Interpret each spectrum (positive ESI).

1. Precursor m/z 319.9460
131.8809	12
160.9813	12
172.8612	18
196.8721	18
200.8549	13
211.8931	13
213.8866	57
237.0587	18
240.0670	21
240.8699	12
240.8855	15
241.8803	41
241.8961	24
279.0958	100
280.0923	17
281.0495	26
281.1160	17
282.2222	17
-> Reads as inorganic or metal-containing ion. (p = 0.65). RT = 4.2 min

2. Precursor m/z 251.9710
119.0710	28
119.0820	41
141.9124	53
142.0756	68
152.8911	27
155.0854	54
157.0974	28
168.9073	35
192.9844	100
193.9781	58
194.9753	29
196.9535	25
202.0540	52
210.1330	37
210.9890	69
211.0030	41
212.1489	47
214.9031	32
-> No annotation. RT = 4.2 min

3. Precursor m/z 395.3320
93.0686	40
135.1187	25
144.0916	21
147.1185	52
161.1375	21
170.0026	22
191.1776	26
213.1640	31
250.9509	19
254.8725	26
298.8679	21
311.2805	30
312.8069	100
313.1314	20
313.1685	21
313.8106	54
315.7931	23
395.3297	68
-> Tentative composition C28H43O+. RT = 4.2 min

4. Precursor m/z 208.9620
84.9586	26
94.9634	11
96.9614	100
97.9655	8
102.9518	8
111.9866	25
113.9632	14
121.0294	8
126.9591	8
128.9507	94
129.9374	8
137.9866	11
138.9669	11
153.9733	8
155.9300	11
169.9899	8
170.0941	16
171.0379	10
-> Reads as inorganic or metal-containing ion. (p = 0.65). RT = 4.2 min

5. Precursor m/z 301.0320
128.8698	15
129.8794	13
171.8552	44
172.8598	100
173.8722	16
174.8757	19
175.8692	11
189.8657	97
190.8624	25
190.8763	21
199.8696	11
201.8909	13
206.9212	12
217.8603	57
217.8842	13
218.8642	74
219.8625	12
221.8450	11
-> Reads as inorganic or metal-containing ion. (p = 0.80). RT = 4.2 min

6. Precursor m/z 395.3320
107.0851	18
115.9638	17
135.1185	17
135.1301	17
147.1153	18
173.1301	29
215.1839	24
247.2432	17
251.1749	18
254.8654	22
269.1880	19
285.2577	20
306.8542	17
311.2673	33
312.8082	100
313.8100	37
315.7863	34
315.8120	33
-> Tentative composition C28H43O+. RT = 4.2 min

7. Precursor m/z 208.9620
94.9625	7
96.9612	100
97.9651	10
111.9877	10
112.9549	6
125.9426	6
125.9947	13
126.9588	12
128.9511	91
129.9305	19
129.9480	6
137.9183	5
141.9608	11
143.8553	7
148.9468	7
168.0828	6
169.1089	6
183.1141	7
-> Reads as inorganic or metal-containing ion. (p = 0.65). RT = 4.2 min

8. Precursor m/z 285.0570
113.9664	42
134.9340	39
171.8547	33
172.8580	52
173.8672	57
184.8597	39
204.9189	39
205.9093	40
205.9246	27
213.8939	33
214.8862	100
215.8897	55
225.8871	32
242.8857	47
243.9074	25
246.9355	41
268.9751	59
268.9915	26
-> Reads as inorganic or metal-containing ion. (p = 0.65). RT = 4.2 min

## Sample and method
Mass spectrometer: Xevo TQ MS
Run type: blank
Study: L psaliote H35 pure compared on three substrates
